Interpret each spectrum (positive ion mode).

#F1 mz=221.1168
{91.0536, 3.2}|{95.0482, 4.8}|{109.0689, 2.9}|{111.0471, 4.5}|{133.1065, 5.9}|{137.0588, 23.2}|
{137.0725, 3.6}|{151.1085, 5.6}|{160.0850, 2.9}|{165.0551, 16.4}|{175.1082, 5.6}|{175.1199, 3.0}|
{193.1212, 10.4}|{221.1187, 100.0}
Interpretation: Tentative composition C13H17O3+. A better scan would help confirm this. Eluted at 0.8 min.

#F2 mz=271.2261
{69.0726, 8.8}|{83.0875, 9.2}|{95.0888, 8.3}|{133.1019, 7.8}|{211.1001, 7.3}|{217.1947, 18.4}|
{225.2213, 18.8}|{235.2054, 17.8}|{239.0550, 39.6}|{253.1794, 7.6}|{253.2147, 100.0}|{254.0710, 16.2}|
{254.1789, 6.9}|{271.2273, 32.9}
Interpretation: Tentative composition C16H31O3+. Eluted at 0.6 min.

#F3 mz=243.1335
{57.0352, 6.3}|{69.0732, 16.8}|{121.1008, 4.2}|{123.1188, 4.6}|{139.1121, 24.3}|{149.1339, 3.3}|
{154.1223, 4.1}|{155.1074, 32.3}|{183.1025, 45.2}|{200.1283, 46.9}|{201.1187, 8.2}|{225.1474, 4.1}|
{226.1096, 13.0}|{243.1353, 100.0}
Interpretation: Ion C11H19N2O4+, likely [M+H]+ of C11H18N2O4; structure open. (p = 0.71). Eluted at 0.4 min.
Ranked candidates for C11H18N2O4 [M+H]+: 5-(2-hydroxyethyl)-5-pentyl-1,3-diazinane-2,4,6-trione, CCCCCC1(CCO)C(=O)NC(=O)NC1=O 0.10; CC(C)CCC1(CCO)C(=O)NC(=O)NC1=O 0.09; 3'-Hydroxypentobarbital, CCC1(C(C)CC(C)O)C(=O)NC(=O)NC1=O 0.07; 5-ethyl-5-(5-hydroxypentan-2-yl)-1,3-diazinane-2,4,6-trione, CCC1(C(C)CCCO)C(=O)NC(=O)NC1=O 0.06; other 0.68
Peak assignments: m/z 243.1353 C11H19N2O4+ (precursor); m/z 200.1283 C10H18NO3+ (loss of HNCO); m/z 183.1025 C10H15O3+ (loss of CH4N2O); m/z 155.1074 C9H15O2+ (loss of C2H4N2O2); m/z 154.1223 C9H16NO+ (loss of C2H3NO3); m/z 139.1121 C9H15O+; m/z 121.1008 C9H13+

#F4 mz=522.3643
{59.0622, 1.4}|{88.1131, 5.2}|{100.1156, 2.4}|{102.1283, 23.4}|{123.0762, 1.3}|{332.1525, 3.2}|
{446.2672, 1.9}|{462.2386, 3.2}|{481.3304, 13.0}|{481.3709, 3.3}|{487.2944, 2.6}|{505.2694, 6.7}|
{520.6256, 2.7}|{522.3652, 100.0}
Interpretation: Small ions: 102.1283 C6H16N+, 88.1131 C5H14N+. No formula scored well. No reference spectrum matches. Eluted at 0.8 min.

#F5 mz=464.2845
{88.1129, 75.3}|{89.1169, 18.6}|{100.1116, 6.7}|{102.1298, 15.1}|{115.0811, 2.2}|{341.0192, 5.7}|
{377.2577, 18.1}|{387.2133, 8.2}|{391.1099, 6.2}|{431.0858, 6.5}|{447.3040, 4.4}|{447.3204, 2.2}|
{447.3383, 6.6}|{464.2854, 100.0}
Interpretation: Small ions: 100.1116 C6H14N+, 88.1129 C5H14N+. Tentative formulas, best first: C22H42NO9+ (35% of fragment height). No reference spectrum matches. Eluted at 0.8 min.

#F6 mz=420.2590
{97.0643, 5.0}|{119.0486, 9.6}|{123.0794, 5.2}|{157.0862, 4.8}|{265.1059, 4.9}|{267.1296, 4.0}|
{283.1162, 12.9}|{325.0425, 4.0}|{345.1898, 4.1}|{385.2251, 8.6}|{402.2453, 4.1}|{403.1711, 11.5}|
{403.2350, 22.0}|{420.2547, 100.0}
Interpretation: Losses from the precursor: NH3 to 403.2350. No formula scored well. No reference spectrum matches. Eluted at 0.5 min.

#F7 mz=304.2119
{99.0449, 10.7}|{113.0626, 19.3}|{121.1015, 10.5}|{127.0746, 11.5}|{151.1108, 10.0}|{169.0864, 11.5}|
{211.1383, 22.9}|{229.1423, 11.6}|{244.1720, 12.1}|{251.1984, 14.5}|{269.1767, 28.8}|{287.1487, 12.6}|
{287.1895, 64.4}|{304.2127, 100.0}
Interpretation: Losses from the precursor: H2O + NH3 to 269.1767. Small ions: 99.0449 C5H7O2+. No formula scored well. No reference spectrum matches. Eluted at 0.5 min.

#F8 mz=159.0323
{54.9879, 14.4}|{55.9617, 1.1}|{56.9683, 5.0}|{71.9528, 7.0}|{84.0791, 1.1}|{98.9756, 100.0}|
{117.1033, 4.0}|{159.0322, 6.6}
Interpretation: Likely inorganic or metal-containing ion. (p = 0.80). Eluted at 0.1 min.

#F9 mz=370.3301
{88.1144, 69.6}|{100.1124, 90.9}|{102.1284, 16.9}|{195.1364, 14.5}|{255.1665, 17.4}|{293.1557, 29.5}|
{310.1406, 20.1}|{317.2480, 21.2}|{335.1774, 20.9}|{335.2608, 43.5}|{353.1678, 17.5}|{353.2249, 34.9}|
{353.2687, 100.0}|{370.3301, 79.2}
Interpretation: Tentative composition C22H44NO3+. A better scan would help confirm this. Eluted at 0.7 min.

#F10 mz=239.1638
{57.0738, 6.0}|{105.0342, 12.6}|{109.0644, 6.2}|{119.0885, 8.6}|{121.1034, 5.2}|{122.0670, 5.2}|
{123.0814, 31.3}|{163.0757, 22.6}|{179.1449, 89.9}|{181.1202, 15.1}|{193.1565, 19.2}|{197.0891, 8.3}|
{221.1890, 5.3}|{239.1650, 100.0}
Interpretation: Ion formula C14H23O3+; adduct and structure open. A better scan would help confirm this. Eluted at 0.6 min.

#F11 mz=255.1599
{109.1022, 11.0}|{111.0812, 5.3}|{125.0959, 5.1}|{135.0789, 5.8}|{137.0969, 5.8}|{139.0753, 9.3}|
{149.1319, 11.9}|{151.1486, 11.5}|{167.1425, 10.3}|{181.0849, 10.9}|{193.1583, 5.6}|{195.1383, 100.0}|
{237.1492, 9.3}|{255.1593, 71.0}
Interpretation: Ion C14H23O4+, likely [M+H]+ of C14H22O4; structure open. (p = 0.90). Eluted at 0.4 min.
Peak assignments: m/z 255.1593 C14H23O4+ (precursor); m/z 237.1492 C14H21O3+ (loss of H2O); m/z 195.1383 C12H19O2+ (loss of C2H4O2); m/z 193.1583 C13H21O+ (loss of CH2O3); m/z 167.1425 C11H19O+ (loss of C3H4O3); m/z 151.1486 C11H19+; m/z 149.1319 C11H17+; m/z 139.0753 C8H11O2+; m/z 137.0969 C9H13O+; m/z 125.0959 C8H13O+; m/z 111.0812 C7H11O+; m/z 109.1022 C8H13+

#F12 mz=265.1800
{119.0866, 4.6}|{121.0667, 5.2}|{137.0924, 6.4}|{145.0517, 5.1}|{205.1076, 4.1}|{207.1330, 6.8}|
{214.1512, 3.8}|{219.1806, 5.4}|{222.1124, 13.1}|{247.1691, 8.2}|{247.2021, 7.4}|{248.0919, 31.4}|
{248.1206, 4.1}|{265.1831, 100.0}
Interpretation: Tentative composition C16H25O3+. Eluted at 0.5 min.

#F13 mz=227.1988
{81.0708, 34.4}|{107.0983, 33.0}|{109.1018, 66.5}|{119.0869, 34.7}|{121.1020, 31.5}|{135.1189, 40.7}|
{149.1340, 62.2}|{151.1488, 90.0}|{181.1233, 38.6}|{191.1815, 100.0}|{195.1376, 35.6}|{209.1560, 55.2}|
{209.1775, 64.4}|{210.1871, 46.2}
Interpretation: Small ions: 151.1488 C11H19+. No formula scored well. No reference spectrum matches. Eluted at 0.6 min.

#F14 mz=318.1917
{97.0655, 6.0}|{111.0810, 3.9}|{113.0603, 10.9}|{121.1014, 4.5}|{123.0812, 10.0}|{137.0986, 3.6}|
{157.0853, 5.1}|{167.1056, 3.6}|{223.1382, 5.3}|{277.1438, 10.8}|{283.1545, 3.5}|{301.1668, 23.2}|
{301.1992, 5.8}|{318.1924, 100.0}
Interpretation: Tentative composition C15H28NO6+. This spectrum alone may not be enough to confirm it. (p = 0.64). Eluted at 0.4 min.
Peak assignments: m/z 318.1924 C15H28NO6+ (precursor); m/z 301.1668 C15H25O6+ (loss of NH3); m/z 283.1545 C15H23O5+ (loss of H2O + NH3); m/z 157.0853 C8H13O3+; m/z 123.0812 C8H11O+; m/z 121.1014 C9H13+; m/z 113.0603 C6H9O2+; m/z 111.0810 C7H11O+; m/z 97.0655 C6H9O+

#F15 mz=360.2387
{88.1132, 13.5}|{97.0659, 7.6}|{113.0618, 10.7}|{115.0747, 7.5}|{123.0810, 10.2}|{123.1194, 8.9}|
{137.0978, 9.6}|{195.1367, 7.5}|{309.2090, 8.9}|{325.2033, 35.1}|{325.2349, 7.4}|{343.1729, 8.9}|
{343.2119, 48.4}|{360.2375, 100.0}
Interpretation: Losses from the precursor: NH3 to 343.2119, H2O + NH3 to 325.2033. Tentative formulas, best first: C18H34NO6+ (59% of fragment height). If C18H34NO6+: fragments: 343.2119 C18H31O6+, 325.2033 C18H29O5+, 123.0810 C8H11O+, 115.0747 C6H11O2+, 97.0659 C6H9O+. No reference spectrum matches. Eluted at 0.5 min.

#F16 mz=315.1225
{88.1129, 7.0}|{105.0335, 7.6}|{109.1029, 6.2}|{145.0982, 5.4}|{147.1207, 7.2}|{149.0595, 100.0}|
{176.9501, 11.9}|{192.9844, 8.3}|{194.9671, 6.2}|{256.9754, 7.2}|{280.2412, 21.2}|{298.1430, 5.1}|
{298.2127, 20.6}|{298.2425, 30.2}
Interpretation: Ion C18H19O5+, likely [M+H]+ of C18H18O5; structure open. (p = 0.88). Eluted at 0.7 min.
Ranked candidates for C18H18O5 [M+H]+: Diethylene glycol dibenzoate, O=C(OCCOCCOC(=O)c1ccccc1)c1ccccc1 0.44; other 0.56
Peak assignments: m/z 149.0595 C9H9O2+; m/z 105.0335 C7H5O+

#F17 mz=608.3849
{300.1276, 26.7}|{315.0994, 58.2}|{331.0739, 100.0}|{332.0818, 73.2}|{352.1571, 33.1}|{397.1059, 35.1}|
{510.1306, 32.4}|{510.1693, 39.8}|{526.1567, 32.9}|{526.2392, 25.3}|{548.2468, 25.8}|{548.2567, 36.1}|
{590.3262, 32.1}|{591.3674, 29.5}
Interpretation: Ion formula C26H58NO14+; adduct and structure open. A better scan would help confirm this. Eluted at 0.4 min.

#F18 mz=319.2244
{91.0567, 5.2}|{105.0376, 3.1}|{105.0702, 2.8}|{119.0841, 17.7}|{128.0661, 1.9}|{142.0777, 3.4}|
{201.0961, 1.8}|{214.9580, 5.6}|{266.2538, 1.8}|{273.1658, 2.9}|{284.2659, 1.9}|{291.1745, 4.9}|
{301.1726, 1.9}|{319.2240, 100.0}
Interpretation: Tentative composition C18H32NaO3+. Eluted at 0.8 min.

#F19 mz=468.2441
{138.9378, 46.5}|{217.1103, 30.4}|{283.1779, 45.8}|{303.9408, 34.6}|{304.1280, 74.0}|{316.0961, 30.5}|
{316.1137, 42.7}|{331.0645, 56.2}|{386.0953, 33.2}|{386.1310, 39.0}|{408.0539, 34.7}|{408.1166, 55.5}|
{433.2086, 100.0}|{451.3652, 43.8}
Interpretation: Tentative composition C20H38NO11+. A better scan would help confirm this. Eluted at 0.4 min.

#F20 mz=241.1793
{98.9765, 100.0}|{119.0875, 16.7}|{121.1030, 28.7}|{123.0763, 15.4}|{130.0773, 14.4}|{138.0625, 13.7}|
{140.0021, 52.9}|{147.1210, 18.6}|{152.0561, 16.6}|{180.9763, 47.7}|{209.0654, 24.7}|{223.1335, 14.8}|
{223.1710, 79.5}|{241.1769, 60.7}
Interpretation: Tentative composition C14H25O3+. This spectrum alone may not be enough to confirm it. Eluted at 0.5 min.

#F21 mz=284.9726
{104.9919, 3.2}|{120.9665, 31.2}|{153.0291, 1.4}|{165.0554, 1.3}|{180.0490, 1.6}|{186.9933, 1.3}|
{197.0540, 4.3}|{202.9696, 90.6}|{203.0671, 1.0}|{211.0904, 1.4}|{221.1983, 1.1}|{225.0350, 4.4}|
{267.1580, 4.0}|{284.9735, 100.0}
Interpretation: Likely inorganic or metal-containing ion. (p = 0.80). Eluted at 0.4 min.

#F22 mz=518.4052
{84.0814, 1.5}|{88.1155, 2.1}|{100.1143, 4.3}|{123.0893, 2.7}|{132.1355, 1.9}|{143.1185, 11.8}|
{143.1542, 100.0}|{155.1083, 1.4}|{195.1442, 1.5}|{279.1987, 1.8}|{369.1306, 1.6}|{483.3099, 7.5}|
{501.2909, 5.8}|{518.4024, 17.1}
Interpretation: Small ions: 143.1542 C8H19N2+, 143.1185 C7H15N2O+. No formula scored well. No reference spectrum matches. Eluted at 0.6 min.

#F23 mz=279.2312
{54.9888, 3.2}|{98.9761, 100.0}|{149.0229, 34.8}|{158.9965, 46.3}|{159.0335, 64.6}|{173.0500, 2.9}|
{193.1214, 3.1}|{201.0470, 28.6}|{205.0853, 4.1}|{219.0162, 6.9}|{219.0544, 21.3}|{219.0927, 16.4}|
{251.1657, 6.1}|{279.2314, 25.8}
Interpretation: Tentative composition C18H31O2+. Another ion of the same compound would help confirm this. Much of the strong signal is not assigned to this ion. Eluted at 0.7 min.

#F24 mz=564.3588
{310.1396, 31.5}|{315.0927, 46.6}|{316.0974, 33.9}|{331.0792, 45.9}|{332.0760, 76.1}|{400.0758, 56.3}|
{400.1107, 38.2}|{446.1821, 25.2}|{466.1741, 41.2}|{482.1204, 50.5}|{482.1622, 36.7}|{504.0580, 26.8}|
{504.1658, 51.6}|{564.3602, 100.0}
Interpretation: Tentative composition C24H54NO13+. A better scan would help confirm this. Eluted at 0.4 min.

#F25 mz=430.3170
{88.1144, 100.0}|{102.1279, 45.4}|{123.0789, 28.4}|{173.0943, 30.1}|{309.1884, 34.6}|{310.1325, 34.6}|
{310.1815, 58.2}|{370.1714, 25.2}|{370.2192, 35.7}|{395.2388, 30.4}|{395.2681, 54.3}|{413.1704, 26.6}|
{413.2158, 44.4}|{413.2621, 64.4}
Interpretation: Small ions: 102.1279 C6H16N+. No formula scored well. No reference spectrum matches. Eluted at 0.7 min.

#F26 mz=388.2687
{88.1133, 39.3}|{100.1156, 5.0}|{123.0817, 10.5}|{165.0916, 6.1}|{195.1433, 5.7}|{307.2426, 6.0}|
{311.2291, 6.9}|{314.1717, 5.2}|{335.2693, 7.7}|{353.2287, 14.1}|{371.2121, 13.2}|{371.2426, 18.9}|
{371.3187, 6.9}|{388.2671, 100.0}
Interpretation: Losses from the precursor: NH3 to 371.2426. No formula scored well. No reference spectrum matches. Eluted at 0.5 min.

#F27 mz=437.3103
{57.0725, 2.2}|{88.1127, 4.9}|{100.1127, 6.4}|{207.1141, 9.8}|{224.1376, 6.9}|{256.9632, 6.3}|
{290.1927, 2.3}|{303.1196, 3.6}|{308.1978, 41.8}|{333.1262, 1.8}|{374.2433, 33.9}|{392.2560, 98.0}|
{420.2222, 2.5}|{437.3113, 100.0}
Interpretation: Tentative composition C23H41N4O4+. (p = 0.54). Eluted at 0.8 min.
Peak assignments: m/z 437.3113 C23H41N4O4+ (precursor); m/z 392.2560 C21H34N3O4+ (loss of C2H7N); m/z 374.2433 C21H32N3O3+ (loss of C2H9NO); m/z 308.1978 C16H26N3O3+; m/z 207.1141 C11H15N2O2+; m/z 100.1127 C6H14N+; m/z 88.1127 C5H14N+

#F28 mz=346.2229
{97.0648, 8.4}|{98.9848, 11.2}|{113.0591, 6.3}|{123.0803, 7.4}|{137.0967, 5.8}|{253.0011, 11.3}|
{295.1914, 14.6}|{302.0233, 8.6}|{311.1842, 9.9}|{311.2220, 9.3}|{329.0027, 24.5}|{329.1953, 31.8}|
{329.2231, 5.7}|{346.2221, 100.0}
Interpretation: Tentative composition C17H32NO6+. This spectrum alone may not be enough to confirm it. Eluted at 0.5 min.

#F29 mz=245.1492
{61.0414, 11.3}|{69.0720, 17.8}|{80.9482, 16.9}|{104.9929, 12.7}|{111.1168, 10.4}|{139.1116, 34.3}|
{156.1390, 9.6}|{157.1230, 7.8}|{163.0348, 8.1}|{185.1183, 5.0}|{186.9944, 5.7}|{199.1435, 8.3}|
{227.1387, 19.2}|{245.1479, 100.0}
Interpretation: Losses from the precursor: H2O to 227.1387, CH2O2 to 199.1435. Small ions: 157.1230 C9H17O2+, 156.1390 C9H18NO+, 111.1168 C8H15+. No formula scored well. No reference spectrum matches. Eluted at 0.3 min.

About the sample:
Organism: Mus musculus
Study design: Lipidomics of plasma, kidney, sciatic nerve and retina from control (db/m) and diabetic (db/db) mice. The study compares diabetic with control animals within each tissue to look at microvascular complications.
Sample: enos background: +/+; material: plasma; health: diabetic; genotype: db/db
Dataset: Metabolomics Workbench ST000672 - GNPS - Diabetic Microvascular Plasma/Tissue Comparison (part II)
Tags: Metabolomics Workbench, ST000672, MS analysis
